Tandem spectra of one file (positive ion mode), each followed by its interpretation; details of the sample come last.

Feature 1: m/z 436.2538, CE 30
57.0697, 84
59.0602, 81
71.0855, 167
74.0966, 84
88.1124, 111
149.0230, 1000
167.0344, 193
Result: Fragments with one fitting formula: 74.0966 C4H12N+, 71.0855 C5H11+, 59.0602 C2H7N2+, 57.0697 C4H9+. The spectrum may be mixed. Observed at 18.3 min.

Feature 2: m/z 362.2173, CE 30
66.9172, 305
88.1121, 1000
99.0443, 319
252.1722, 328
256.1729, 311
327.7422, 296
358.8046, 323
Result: Ion formula probably C17H32NO7+. A better scan would help confirm this. Observed at 18.3 min.
Assigned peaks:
88.1121: C5H14N+
99.0443: C5H7O2+
252.1722: C15H24O3+•

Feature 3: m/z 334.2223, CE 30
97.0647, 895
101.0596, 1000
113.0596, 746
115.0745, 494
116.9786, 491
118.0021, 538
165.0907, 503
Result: Ion formula probably C16H32NO6+. The spectrum may be mixed. Observed at 18.2 min.
Assigned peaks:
97.0647: C6H9O+
101.0596: C5H9O2+
113.0596: C6H9O2+
115.0745: C6H11O2+
165.0907: C10H13O2+ (loss of C6H19NO4)

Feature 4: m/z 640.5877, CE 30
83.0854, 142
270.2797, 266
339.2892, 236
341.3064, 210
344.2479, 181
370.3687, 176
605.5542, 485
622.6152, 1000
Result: Composition C39H78NO5+; not identified further. Observed at 18.3 min.

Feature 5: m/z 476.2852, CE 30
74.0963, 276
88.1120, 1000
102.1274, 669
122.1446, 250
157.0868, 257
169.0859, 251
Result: Formula candidates: C23H42NO9+, score 0.71. Fragments with one fitting formula: 169.0859 C9H13O3+, 102.1274 C6H16N+, 88.1120 C5H14N+, 74.0963 C4H12N+. The spectrum may be mixed. Observed at 18.3 min.

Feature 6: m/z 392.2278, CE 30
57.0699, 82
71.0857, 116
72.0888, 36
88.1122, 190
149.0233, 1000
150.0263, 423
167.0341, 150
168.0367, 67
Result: Ion formula probably C18H34NO8+. This ion alone may not settle the call. The spectrum may be mixed. Observed at 18.3 min.
Assigned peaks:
57.0699: C4H9+
71.0857: C5H11+
88.1122: C5H14N+
149.0233: C8H5O3+
167.0341: C8H7O4+

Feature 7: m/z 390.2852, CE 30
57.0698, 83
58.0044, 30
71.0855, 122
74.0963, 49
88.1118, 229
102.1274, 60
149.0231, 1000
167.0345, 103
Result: Ion formula probably C20H40NO6+. This ion alone may not settle the call. The spectrum may be mixed. Observed at 18.3 min.
Assigned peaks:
57.0698: C4H9+
71.0855: C5H11+
74.0963: C4H12N+
88.1118: C5H14N+
102.1274: C6H16N+
149.0231: C8H5O3+
167.0345: C8H7O4+

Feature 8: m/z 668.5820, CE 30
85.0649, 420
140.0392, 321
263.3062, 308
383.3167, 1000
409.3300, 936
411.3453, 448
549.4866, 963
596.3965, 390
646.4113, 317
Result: Composition C40H78NO6+; not identified further. Class: Glycerolipids. Observed at 18.3 min.
Assigned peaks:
85.0649: C5H9O+
409.3300: C25H45O4+
411.3453: C25H47O4+
549.4866: C35H65O4+ (loss of C5H13NO2)

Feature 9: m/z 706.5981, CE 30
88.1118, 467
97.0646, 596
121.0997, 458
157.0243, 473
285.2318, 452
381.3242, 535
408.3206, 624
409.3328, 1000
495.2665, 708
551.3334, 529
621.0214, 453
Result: Ion formula probably C43H80NO6+. A better scan would help confirm this. The spectrum may be mixed. Observed at 18.2 min.

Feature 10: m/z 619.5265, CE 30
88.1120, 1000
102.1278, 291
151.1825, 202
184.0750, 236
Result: Composition C37H72NaO5+; not identified further. This ion alone may not settle the call. Some main peaks are unassigned, so the spectrum may be mixed. Observed at 18.2 min.

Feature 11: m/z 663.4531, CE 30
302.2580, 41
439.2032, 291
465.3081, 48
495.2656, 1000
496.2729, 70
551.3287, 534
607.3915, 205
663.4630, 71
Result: [M+H]+ of C42H63O4P, probably Tris(2,4-di-tert-butylphenyl)phosphate, CC(C)(C)c1ccc(OP(=O)(Oc2ccc(C(C)(C)C)cc2C(C)(C)C)Oc2ccc(C(C)(C)C)cc2C(C)(C)C)c(C(C)(C)C)c1. Class: Organic phosphoric acids and derivatives. Observed at 18.3 min.
Assigned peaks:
439.2032: C26H32O4P+
495.2656: C30H40O4P+ (loss of C12H24)
551.3287: C34H48O4P+ (loss of C8H16)
607.3915: C38H56O4P+ (loss of C4H8)
Candidates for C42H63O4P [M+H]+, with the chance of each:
Tris(2,4-di-tert-butylphenyl)phosphate, CC(C)(C)c1ccc(OP(=O)(Oc2ccc(C(C)(C)C)cc2C(C)(C)C)Oc2ccc(C(C)(C)C)cc2C(C)(C)C)c(C(C)(C)C)c1: 0.82
other: 0.18

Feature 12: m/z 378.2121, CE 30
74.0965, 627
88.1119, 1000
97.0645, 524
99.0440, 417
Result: Ion formula probably C17H32NO8+. Observed at 18.2 min.
Assigned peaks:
74.0965: C4H12N+
88.1119: C5H14N+
97.0645: C6H9O+
99.0440: C5H7O2+

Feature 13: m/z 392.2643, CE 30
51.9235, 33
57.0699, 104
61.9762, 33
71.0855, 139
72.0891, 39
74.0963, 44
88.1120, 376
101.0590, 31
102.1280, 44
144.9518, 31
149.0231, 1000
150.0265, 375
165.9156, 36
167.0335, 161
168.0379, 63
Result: Ion formula probably C19H38NO7+. This ion alone may not settle the call. The spectrum may be mixed. Observed at 18.2 min.
Assigned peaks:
57.0699: C4H9+
71.0855: C5H11+
74.0963: C4H12N+
88.1120: C5H14N+
102.1280: C6H16N+
149.0231: C8H5O3+
167.0335: C8H7O4+

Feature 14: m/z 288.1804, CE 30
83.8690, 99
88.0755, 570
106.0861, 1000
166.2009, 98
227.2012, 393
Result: Ion formula probably C14H26NO5+. A better scan would help confirm this. The spectrum may be mixed. Observed at 18.2 min.
Assigned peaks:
88.0755: C4H10NO+
106.0861: C4H12NO2+ (loss of C10H14O3)

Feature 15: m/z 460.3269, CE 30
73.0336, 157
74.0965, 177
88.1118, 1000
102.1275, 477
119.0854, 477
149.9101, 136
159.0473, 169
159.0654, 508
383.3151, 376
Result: Fragments with one fitting formula: 119.0854 C9H11+, 102.1275 C6H16N+, 88.1118 C5H14N+, 74.0965 C4H12N+. The spectrum may be mixed. Observed at 18.3 min.

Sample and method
Acquired on: Thermo Orbitrap ID-X Tribrid
Study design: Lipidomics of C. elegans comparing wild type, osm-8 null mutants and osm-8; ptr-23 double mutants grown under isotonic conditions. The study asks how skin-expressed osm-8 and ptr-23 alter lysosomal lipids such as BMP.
Run type: pooled QC
Method: positive mode lipidomics, C18
Sample: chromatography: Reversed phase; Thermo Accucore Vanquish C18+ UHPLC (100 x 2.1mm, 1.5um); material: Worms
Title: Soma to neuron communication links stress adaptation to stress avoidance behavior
